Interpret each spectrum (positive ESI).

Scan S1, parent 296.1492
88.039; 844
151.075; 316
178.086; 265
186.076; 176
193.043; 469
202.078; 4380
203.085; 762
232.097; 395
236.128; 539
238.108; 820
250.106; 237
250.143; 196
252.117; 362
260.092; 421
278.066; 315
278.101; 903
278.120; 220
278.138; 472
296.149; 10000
Ion formula C15H22NO5+; adduct and structure open. A better scan would help confirm this. Elutes at 1.9 min.

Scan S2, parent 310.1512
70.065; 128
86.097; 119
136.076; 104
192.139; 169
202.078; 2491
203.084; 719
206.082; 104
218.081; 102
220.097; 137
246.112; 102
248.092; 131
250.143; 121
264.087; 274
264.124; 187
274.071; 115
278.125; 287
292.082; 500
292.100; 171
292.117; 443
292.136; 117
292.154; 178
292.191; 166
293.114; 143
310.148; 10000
Losses from the precursor: CH4O to 278.125. By mass alone: 70.065 C4H8N+. No confident formula. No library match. Elutes at 2.0 min.

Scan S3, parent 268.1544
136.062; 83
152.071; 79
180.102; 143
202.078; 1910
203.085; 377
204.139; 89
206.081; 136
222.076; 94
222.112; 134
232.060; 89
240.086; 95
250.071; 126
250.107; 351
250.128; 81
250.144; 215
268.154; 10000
Ion formula probably C14H22NO4+. Another ion of the same compound would help confirm this. Elutes at 2.1 min.

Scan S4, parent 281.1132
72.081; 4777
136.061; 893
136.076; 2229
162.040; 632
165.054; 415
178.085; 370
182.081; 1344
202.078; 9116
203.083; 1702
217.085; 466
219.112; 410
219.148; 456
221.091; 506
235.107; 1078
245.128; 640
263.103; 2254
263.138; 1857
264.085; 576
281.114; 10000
Likely formula C13H16N2O5 ([M+H]+, ion C13H17N2O5+). Elutes at 2.0 min.

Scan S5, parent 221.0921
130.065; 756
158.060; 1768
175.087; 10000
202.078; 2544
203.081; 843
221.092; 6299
[M+H]+ of C11H12N2O3; best candidate, uncertain: Oxindolylalanine, NC(CC1C(=O)Nc2ccccc21)C(=O)O. (p = 0.62). Elutes at 1.9 min.
Structure candidates for C11H12N2O3 [M+H]+, most likely first: Oxindolylalanine, NC(CC1C(=O)Nc2ccccc21)C(=O)O 0.62 | O=C(O)C1CC2c3ccccc3NOC2N1 0.04 | 2-(3-amino-2-oxo-3,4-dihydro-1H-quinolin-4-yl)acetic acid, NC1C(=O)Nc2ccccc2C1CC(=O)O 0.04 | O=C(O)C1CC2(O)c3ccccc3NC2N1 0.03 | none of these 0.27
Assigned peaks: m/z 130.065 C9H8N+ loss of C2H5NO3 | m/z 158.060 C10H8NO+ loss of CH5NO2 | m/z 175.087 C10H11N2O+ loss of CH2O2 | m/z 221.092 precursor

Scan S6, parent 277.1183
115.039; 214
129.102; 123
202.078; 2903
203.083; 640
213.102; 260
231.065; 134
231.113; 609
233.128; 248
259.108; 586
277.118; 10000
Ion formula probably C14H17N2O4+. Elutes at 1.8 min.

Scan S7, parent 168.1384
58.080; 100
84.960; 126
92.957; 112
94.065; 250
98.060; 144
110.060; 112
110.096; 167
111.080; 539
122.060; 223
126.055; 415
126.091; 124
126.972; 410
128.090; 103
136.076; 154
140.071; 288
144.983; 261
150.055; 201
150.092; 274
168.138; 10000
Ion formula probably C10H18NO+. Elutes at 2.1 min.

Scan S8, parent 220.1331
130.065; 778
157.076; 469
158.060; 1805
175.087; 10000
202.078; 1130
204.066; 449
Ion formula C13H18NO2+; adduct and structure open. A better scan would help confirm this. Some main peaks are unassigned, so the spectrum may be mixed. Elutes at 2.0 min.

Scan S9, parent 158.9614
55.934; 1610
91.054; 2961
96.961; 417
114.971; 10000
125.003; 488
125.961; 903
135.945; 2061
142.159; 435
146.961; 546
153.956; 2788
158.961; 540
Likely inorganic or metal-containing ion. (p = 0.80). Elutes at 1.9 min.

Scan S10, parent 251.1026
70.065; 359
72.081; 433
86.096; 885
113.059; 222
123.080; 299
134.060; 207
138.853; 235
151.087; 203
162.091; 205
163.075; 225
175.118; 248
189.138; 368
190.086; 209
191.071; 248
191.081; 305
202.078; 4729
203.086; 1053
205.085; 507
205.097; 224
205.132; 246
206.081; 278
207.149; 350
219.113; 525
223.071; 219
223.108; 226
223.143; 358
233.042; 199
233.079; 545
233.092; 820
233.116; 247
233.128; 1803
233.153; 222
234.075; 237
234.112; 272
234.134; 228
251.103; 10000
Ion formula C12H15N2O4+; adduct and structure open. A better scan would help confirm this. Elutes at 2.1 min.

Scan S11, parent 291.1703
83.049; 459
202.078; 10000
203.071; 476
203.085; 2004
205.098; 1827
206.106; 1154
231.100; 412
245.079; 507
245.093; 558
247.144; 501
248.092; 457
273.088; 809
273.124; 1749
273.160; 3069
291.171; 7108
Losses from the precursor: H2O to 273.160. Tentative formulas, best first: C16H23N2O3+, score 0.81. If right, neutral C16H22N2O3, [M+H]+. If C16H23N2O3+: fragments: 273.160 C16H21N2O2+, 247.144 C14H19N2O2+, 205.098 C11H13N2O2+, 83.049 C5H7O+. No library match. Elutes at 2.0 min.

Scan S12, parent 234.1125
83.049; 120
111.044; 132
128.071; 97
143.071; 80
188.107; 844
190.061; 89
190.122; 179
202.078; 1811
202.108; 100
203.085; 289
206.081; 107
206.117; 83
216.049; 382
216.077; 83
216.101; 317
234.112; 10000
Ion formula probably C13H16NO3+. Elutes at 2.0 min.

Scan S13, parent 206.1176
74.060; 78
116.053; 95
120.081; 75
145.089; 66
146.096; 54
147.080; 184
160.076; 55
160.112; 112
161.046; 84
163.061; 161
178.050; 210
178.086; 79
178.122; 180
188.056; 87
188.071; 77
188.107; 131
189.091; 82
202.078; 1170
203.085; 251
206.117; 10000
Ion formula probably C12H16NO2+. The call may need more than this one scan. Elutes at 2.0 min.

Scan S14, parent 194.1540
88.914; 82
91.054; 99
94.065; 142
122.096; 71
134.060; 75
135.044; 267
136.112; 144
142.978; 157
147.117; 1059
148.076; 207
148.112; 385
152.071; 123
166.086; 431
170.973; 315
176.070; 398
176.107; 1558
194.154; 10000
Likely formula C12H19NO ([M+H]+, ion C12H20NO+). Elutes at 2.1 min.

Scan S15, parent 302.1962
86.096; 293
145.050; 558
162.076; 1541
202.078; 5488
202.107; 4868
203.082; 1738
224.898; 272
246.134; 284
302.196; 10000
By mass alone: 162.076 C6H12NO4+, 145.050 C6H9O4+, 86.096 C5H12N+. No confident formula. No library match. Elutes at 1.8 min.

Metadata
Listed for the study as a whole: Synechococcus, environmental samples
Instrument: Orbitrap Exploris 480
Material: DOM extract with high algal extract (45 ug)
Method: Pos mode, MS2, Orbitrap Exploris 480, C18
Dataset: DOM Interlab Ring Trial LCMS - Lab 26
Keywords: LCMS, DOM, Algal, Interlab
